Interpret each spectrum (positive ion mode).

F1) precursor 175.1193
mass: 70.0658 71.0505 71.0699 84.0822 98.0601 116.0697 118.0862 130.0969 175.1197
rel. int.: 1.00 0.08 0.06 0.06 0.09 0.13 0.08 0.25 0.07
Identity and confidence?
[M+H]+ of C6H14N4O2, probably Arginine, NC(N)=NCCCC(N)C(=O)O. Likely class: Carboxylic acids and derivatives. Observed at 0.2 min.
Fragment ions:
- 70.0658: C4H8N+
- 98.0601: C5H8NO+ (CH7N3O lost)
- 118.0862: C5H12NO2+ from *CCCC(N)C(=O)O
- 130.0969: C5H12N3O+ (CH3NO lost)
- 175.1197: C6H15N4O2+ precursor
Ranked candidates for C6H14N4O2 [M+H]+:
- Arginine, NC(N)=NCCCC(N)C(=O)O, p=0.84
- other, p=0.16

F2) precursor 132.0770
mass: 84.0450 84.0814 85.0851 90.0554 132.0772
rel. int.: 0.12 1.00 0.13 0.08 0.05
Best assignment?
Ion formula probably C4H10N3O2+. Some main peaks are unassigned, so the spectrum may be mixed. Observed at 0.3 min.

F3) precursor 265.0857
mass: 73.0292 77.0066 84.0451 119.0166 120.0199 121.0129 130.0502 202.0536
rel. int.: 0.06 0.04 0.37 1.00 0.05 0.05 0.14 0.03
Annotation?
[M+H]+ of C9H16N2O5S, probably Glutamyl-S-methylcysteine, CSCC(NC(=O)CCC(N)C(=O)O)C(=O)O. Likely class: Carboxylic acids and derivatives. Observed at 0.4 min.
Fragment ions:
- 73.0292: C3H5O2+
- 84.0451: C4H6NO+
- 119.0166: C4H7O2S+ from *C(CSC)C(=O)O
- 121.0129: C3H5O5+
- 130.0502: C5H8NO3+ from *C(=O)CCC(N)C(=O)O
Ranked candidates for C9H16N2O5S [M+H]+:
- Glutamyl-S-methylcysteine, CSCC(NC(=O)CCC(N)C(=O)O)C(=O)O, p=0.71
- other, p=0.29

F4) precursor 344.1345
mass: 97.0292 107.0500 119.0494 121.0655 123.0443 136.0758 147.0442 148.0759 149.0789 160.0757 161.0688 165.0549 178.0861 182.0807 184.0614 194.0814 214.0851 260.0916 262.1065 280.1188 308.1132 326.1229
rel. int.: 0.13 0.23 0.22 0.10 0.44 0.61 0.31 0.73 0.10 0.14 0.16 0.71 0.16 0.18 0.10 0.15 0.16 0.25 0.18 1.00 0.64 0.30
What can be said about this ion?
[M+H]+ of C15H21NO8; probably N-Fructosyl tyrosine, O=C(O)C(Cc1ccc(O)cc1)NCC1(O)OC(CO)C(O)C1O or a near isomer. Likely class: Carboxylic acids and derivatives. Observed at 0.4 min.
Fragment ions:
- 97.0292: C5H5O2+
- 107.0500: C7H7O+
- 119.0494: C8H7O+
- 121.0655: C8H9O+
- 123.0443: C7H7O2+
- 136.0758: C8H10NO+
- 147.0442: C9H7O2+
- 148.0759: C9H10NO+
- 160.0757: C10H10NO+
- 165.0549: C9H9O3+
- 178.0861: C10H12NO2+
- 182.0807: C9H12NO3+
- 184.0614: C8H10NO4+
- 194.0814: C10H12NO3+
- 214.0851: C10H14O5+•
- 260.0916: C14H14NO4+ (CH8O4 lost)
- 280.1188: C14H18NO5+ (CH2O2 + H2O lost)
- 308.1132: C15H18NO6+ (2 H2O lost)
Ranked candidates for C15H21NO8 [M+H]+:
- N-(1-deoxy-fructopyranos-1-yl)-tyrosine betaine, O=C(O)C(Cc1ccc(O)cc1)NCC1(O)OCC(O)C(O)C1O, p=0.16
- N-Fructosyl tyrosine, O=C(O)C(Cc1ccc(O)cc1)NCC1(O)OC(CO)C(O)C1O, p=0.16
- O=C(O)C(Cc1ccc(O)cc1)NCC(=O)C(O)C(O)C(O)CO, p=0.04
- other, p=0.64

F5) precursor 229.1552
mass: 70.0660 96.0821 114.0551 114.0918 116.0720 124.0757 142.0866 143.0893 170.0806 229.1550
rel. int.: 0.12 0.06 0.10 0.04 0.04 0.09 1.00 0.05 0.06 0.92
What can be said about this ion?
Tentatively Tmap, CC(C(=O)N1CCCC1C(=O)[O-])[N+](C)(C)C (C11H21N2O3, [M]+). Observed at 0.5 min.
Fragment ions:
- 70.0660: C4H8N+
- 114.0551: C5H8NO2+
- 114.0918: C6H12NO+
- 124.0757: C7H10NO+
- 142.0866: C7H12NO2+ (C4H9NO lost)
- 170.0806: C8H12NO3+ (C3H9N lost)
- 229.1550: C11H21N2O3+ precursor
Ranked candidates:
- Tmap, CC(C(=O)N1CCCC1C(=O)[O-])[N+](C)(C)C as [M]+, p=0.69
- C[N+](C)(C)CCC(=O)N1CCCC1C(=O)O as [M]+ (in silico), p=0.03
- other, p=0.28

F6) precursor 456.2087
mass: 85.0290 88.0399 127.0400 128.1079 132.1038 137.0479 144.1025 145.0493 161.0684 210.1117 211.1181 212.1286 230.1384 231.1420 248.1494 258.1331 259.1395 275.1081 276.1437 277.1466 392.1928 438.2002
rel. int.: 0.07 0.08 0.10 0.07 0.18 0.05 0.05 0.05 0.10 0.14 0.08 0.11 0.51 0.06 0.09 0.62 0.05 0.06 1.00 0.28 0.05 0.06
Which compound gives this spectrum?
Likely formula C18H33NO12 ([M+H]+, ion C18H34NO12+). Observed at 0.5 min.

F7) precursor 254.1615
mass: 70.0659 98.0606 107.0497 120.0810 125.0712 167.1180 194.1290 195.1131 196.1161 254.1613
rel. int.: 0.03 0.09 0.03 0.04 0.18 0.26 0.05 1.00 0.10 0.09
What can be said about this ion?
Tentatively Verpacamide A, NC(N)=NCCCC1NC(=O)C2CCCN2C1=O or a related isomer (C11H19N5O2, [M+H]+). Likely class: Carboxylic acids and derivatives. Observed at 0.6 min.
Fragment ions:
- 98.0606: C5H8NO+
- 120.0810: C8H10N+
- 125.0712: C6H9N2O+
- 167.1180: C9H15N2O+ (C2H5N3O lost)
- 194.1290: C10H16N3O+ (CH4N2O lost)
- 195.1131: C10H15N2O2+ (CH5N3 lost)
- 254.1613: C11H20N5O2+ precursor
Ranked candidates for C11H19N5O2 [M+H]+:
- Verpacamide A, NC(N)=NCCCC1NC(=O)C2CCCN2C1=O, p=0.68
- other, p=0.32

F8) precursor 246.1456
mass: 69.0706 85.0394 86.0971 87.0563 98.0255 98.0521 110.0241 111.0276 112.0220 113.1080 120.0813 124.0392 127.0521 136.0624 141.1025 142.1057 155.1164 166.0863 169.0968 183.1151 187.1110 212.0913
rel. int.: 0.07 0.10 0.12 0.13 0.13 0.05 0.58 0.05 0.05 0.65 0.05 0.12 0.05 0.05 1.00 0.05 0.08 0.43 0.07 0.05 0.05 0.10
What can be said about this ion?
Tentatively Asn-Leu, CC(C)CC(NC(=O)C(N)CC(N)=O)C(=O)O or a related isomer (C10H19N3O4, [M+H]+). Likely class: Carboxylic acids and derivatives. Observed at 0.8 min.
Fragment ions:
- 69.0706: C5H9+
- 85.0394: C3H5N2O+
- 86.0971: C5H12N+
- 87.0563: C3H7N2O+
- 110.0241: C5H4NO2+
- 113.1080: C6H13N2+
- 120.0813: C8H10N+
- 124.0392: C6H6NO2+
- 141.1025: C7H13N2O+
- 166.0863: C9H12NO2+ (CH8N2O2 lost)
- 169.0968: C8H13N2O2+ (C2H7NO2 lost)
Ranked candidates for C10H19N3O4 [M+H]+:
- Asn-Leu, CC(C)CC(NC(=O)C(N)CC(N)=O)C(=O)O, p=0.64
- Asparaginyl-Isoleucine, CCC(C)C(NC(=O)C(N)CC(N)=O)C(=O)O, p=0.04
- other, p=0.32

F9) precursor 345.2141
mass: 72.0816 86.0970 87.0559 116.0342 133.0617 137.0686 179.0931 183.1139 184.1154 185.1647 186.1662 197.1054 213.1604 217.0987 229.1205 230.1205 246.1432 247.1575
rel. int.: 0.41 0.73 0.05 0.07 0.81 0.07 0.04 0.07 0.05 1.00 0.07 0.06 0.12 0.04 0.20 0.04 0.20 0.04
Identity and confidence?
Likely formula C15H28N4O5 ([M+H]+, ion C15H29N4O5+). Likely class: Polypeptides. Observed at 0.8 min.
Fragment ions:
- 72.0816: C4H10N+
- 86.0970: C5H12N+
- 87.0559: C3H7N2O+
- 116.0342: C4H6NO3+
- 133.0617: C4H9N2O3+
- 179.0931: C8H11N4O+
- 183.1139: C9H15N2O2+
- 185.1647: C10H21N2O+
- 213.1604: C11H21N2O2+
- 217.0987: C12H13N2O2+
Ranked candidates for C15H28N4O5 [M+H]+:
- Val-Leu-Asn, CC(C)CC(NC(=O)C(N)C(C)C)C(=O)NC(CC(N)=O)C(=O)O, p=0.21
- Val-Ile-Asn, CCC(C)C(NC(=O)C(N)C(C)C)C(=O)NC(CC(N)=O)C(=O)O, p=0.08
- other, p=0.71

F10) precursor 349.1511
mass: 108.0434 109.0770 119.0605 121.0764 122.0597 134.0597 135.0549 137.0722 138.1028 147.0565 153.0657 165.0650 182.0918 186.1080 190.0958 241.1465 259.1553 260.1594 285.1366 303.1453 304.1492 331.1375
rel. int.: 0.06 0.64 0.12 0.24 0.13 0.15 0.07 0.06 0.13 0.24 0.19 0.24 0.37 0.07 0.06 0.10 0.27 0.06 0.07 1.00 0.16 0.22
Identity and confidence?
Likely formula C16H20N4O5 ([M+H]+, ion C16H21N4O5+). Observed at 1.0 min.
Fragment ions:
- 109.0770: C6H9N2+
- 119.0605: C7H7N2+
- 121.0764: C7H9N2+
- 122.0597: C7H8NO+
- 134.0597: C8H8NO+
- 135.0549: C7H7N2O+
- 137.0722: C7H9N2O+
- 138.1028: C7H12N3+
- 147.0565: C8H7N2O+
- 153.0657: C7H9N2O2+
- 259.1553: C14H19N4O+ (C2H2O4 lost)
- 303.1453: C15H19N4O3+ (CH2O2 lost)

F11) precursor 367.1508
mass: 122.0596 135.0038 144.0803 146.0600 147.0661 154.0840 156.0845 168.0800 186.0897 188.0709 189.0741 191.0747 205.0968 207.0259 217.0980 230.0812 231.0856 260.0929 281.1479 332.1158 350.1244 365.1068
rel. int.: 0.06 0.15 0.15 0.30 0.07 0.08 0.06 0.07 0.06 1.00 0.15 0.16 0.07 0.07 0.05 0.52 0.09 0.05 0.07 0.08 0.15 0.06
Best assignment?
Tentatively 1-beta-D-Glucopyranosyl-L-tryptophan, NC(Cc1cn(C2OC(CO)C(O)C(O)C2O)c2ccccc12)C(=O)O or a related isomer (C17H22N2O7, [M+H]+). Observed at 1.0 min.
Fragment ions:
- 122.0596: C7H8NO+
- 135.0038: C2H3N2O5+
- 144.0803: C10H10N+
- 146.0600: C9H8NO+
- 188.0709: C11H10NO2+
- 205.0968: C11H13N2O2+
- 207.0259: C5H7N2O7+
- 217.0980: C12H13N2O2+
- 230.0812: C13H12NO3+
- 260.0929: C14H14NO4+
- 350.1244: C17H20NO7+ (NH3 lost)
Ranked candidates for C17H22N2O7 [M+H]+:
- Tryptophan 2-C-mannoside, NC(Cc1c(C2OC(CO)C(O)C(O)C2O)[nH]c2ccccc12)C(=O)O, p=0.29
- 1-beta-D-Glucopyranosyl-L-tryptophan, NC(Cc1cn(C2OC(CO)C(O)C(O)C2O)c2ccccc12)C(=O)O, p=0.09
- NC(Cc1c[nH]c2ccccc12)C(=O)OC1C(O)OC(CO)C(O)C1O, p=0.04
- other, p=0.58

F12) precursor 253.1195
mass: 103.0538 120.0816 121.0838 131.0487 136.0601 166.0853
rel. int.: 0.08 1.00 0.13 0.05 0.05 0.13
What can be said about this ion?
Tentatively Ser-phe, NC(CO)C(=O)NC(Cc1ccccc1)C(=O)O or a related isomer (C12H16N2O4, [M+H]+). Likely class: Carboxylic acids and derivatives. Observed at 1.3 min.
Fragment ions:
- 103.0538: C8H7+
- 120.0816: C8H10N+
- 131.0487: C9H7O+
- 136.0601: C4H10NO4+
Ranked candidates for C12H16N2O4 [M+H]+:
- Ser-phe, NC(CO)C(=O)NC(Cc1ccccc1)C(=O)O, p=0.68
- other, p=0.32

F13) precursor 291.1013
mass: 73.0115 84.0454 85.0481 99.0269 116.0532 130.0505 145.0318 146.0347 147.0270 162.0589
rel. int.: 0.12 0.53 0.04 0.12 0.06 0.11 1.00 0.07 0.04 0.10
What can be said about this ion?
Tentatively CC=CSCC(NC(=O)CCC(N)C(=O)O)C(=O)O (C11H18N2O5S, [M+H]+). Likely class: Carboxylic acids and derivatives. Observed at 1.9 min.
Fragment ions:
- 73.0115: C3H5S+
- 84.0454: C4H6NO+
- 99.0269: C5H7S+
- 116.0532: C5H10NS+
- 130.0505: C5H8NO3+
- 145.0318: C6H9O2S+
- 162.0589: C6H12NO2S+
Ranked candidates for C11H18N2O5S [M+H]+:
- CC=CSCC(NC(=O)CCC(N)C(=O)O)C(=O)O, p=0.64
- other, p=0.36

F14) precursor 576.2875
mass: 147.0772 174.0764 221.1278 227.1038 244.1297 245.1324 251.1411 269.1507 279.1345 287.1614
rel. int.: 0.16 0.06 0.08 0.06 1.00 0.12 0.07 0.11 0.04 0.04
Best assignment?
Ion formula probably C24H42N5O11+. Observed at 3.1 min.
Fragment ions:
- 147.0772: C5H11N2O3+
- 174.0764: C7H12NO4+
- 227.1038: C10H15N2O4+
- 244.1297: C10H18N3O4+
- 269.1507: C13H21N2O4+

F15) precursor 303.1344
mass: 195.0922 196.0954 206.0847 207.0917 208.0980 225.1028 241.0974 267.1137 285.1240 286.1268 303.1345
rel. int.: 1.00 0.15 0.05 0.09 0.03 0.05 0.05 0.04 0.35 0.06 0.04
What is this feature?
Tentatively Aspergillspin B, OCC(O)C(O)CC(O)c1nccc2c1[nH]c1ccccc12 (C16H18N2O4, [M+H]+). Likely class: Harmala alkaloids. Observed at 3.3 min.
Fragment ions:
- 195.0922: C13H11N2+
- 207.0917: C14H11N2+ (C2H8O4 lost)
- 225.1028: C14H13N2O+ (C2H6O3 lost)
- 241.0974: C14H13N2O2+ (C2H6O2 lost)
- 285.1240: C16H17N2O3+ (H2O lost)
- 303.1345: C16H19N2O4+ precursor
Ranked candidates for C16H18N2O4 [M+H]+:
- Aspergillspin B, OCC(O)C(O)CC(O)c1nccc2c1[nH]c1ccccc12, p=0.63
- other, p=0.37

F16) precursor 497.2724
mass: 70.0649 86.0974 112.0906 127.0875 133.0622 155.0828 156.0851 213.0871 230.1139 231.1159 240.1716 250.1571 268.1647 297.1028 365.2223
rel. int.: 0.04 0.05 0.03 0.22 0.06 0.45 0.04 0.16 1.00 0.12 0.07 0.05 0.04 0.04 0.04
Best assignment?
Tentatively CCC(C)C(NC(=O)C1CCCN1C(=O)CN)C(=O)N1CCCC1C(=O)NC(CC(N)=O)C(=O)O or a related isomer (C22H36N6O7, [M+H]+). Likely class: Polypeptides. Observed at 3.3 min.
Fragment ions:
- 86.0974: C5H12N+
- 127.0875: C6H11N2O+
- 155.0828: C7H11N2O2+
- 213.0871: C9H13N2O4+
- 230.1139: C9H16N3O4+
- 240.1716: C12H22N3O2+
Ranked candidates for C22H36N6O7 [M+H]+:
- CCC(C)C(NC(=O)C1CCCN1C(=O)CN)C(=O)N1CCCC1C(=O)NC(CC(N)=O)C(=O)O, p=0.30
- CC(C)CC(NC(=O)C1CCCN1C(=O)CN)C(=O)N1CCCC1C(=O)NC(CC(N)=O)C(=O)O (in silico), p=0.10
- other, p=0.60

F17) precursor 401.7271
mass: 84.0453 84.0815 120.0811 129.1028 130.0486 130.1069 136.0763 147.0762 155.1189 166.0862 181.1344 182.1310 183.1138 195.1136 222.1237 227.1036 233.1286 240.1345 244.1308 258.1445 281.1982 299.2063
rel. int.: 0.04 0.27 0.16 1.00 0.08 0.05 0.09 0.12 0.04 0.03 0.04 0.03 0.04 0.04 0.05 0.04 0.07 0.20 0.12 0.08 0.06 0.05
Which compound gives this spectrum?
Small ions: 147.0762 C5H11N2O3+, 136.0763 C8H10NO+, 129.1028 C6H13N2O+, 120.0811 C8H10N+, 84.0815 C5H10N+. Possible markers: 120.0811 (phenylalanine immonium), 84.0815 (lysine or pipecolate immonium). No confident formula. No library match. Observed at 3.3 min.

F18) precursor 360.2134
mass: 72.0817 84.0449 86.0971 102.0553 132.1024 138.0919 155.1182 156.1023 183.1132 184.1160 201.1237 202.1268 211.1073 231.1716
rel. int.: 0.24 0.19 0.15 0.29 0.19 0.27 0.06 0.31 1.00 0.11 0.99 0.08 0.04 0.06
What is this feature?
Tentatively Glu-Val-Leu, CC(C)CC(NC(=O)C(NC(=O)C(N)CCC(=O)O)C(C)C)C(=O)O or a related isomer (C16H29N3O6, [M+H]+). Observed at 3.3 min.
Fragment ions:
- 72.0817: C4H10N+
- 84.0449: C4H6NO+
- 86.0971: C5H12N+
- 102.0553: C4H8NO2+
- 132.1024: C6H14NO2+
- 138.0919: C8H12NO+
- 155.1182: C8H15N2O+
- 156.1023: C8H14NO2+
- 183.1132: C9H15N2O2+
- 201.1237: C9H17N2O3+
- 231.1716: C11H23N2O3+
Ranked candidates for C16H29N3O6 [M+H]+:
- Glu-Val-Leu, CC(C)CC(NC(=O)C(NC(=O)C(N)CCC(=O)O)C(C)C)C(=O)O, p=0.32
- Glu-Val-Ile, CCC(C)C(NC(=O)C(NC(=O)C(N)CCC(=O)O)C(C)C)C(=O)O, p=0.11
- other, p=0.57

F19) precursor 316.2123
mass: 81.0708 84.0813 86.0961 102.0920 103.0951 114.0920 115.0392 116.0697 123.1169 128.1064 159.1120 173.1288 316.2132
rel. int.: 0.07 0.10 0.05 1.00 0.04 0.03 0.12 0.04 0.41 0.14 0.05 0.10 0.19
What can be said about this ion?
Likely formula C16H29NO5 ([M+H]+, ion C16H30NO5+). Likely class: Fatty Acyls. Observed at 3.3 min.
Fragment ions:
- 81.0708: C6H9+
- 84.0813: C5H10N+
- 86.0961: C5H12N+
- 102.0920: C5H12NO+
- 115.0392: C5H7O3+
- 123.1169: C9H15+
- 128.1064: C7H14NO+
- 316.2132: C16H30NO5+ precursor
Ranked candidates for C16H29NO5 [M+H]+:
- COC(=O)CCC(=O)OCCN1C(C)(C)CC(O)CC1(C)C, p=0.11
- CC1(C)CC(OC(=O)CCCC(=O)O)CC(C)(C)N1CCO (in silico), p=0.03
- COC(=O)CCC(=O)OC1CC(C)(C)N(CCO)C(C)(C)C1 (in silico), p=0.03
- other, p=0.83

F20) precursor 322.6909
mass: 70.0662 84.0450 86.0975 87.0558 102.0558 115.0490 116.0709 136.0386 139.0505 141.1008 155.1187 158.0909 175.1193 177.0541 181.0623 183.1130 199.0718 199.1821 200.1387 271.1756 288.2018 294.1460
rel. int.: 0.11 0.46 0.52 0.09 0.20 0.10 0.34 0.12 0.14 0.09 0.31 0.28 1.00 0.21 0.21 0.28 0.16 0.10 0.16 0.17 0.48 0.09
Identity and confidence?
Small ions: 116.0709 C5H10NO2+, 102.0558 C4H8NO2+, 87.0558 C3H7N2O+, 84.0450 C4H6NO+. Possible markers: 84.0450 (glutamate or glutamine fragment). No confident formula. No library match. Observed at 3.4 min.

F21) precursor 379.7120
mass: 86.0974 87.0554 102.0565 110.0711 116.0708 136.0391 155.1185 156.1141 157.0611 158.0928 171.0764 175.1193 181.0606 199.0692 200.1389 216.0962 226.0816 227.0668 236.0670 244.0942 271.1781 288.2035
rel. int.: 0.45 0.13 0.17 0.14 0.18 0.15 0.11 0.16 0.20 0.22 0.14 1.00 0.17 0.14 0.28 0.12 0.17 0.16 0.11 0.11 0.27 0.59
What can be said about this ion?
Small ions: 171.0764 C7H11N2O3+, 158.0928 C6H12N3O2+, 157.0611 C6H9N2O3+, 155.1185 C8H15N2O+, 116.0708 C5H10NO2+, 110.0711 C5H8N3+, 87.0554 C3H7N2O+. No confident formula. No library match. Observed at 3.4 min.

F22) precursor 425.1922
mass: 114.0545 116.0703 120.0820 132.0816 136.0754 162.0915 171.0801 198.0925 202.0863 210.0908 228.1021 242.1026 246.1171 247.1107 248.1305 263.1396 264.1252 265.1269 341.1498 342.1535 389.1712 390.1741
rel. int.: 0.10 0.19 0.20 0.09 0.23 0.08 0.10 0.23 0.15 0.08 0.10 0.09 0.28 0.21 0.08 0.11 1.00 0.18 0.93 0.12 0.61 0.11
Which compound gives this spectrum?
Likely formula C20H28N2O8 ([M+H]+, ion C20H29N2O8+). Likely class: Carboxylic acids and derivatives. Observed at 3.5 min.
Fragment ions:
- 114.0545: C5H8NO2+
- 116.0703: C5H10NO2+
- 120.0820: C8H10N+
- 132.0816: C9H10N+
- 136.0754: C8H10NO+
- 162.0915: C10H12NO+
- 171.0801: C12H11O+
- 198.0925: C13H12NO+
- 202.0863: C12H12NO2+
- 228.1021: C14H14NO2+
- 242.1026: C11H16NO5+
- 263.1396: C14H19N2O3+
- 341.1498: C19H21N2O4+ (CH8O4 lost)
- 389.1712: C20H25N2O6+ (2 H2O lost)
Ranked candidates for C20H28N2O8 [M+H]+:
- O=C(CNC(Cc1ccccc1)C(=O)N1CCCC1C(=O)O)C(O)C(O)C(O)CO (in silico), p=0.13
- O=C(O)C1CCCN1C(=O)C(Cc1ccccc1)NCC1(O)OC(CO)C(O)C1O (in silico), p=0.04
- other, p=0.83

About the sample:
Source given for the study: food metagenome
Mass spectrometer: maXis
Preparation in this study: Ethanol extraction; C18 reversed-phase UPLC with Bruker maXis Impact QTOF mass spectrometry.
This injection: material: food; extract: ethanol; method: C18 RP-UPLC, Bruker maXis Impact QTOF
Study: ONR - Human Diet - QTOF
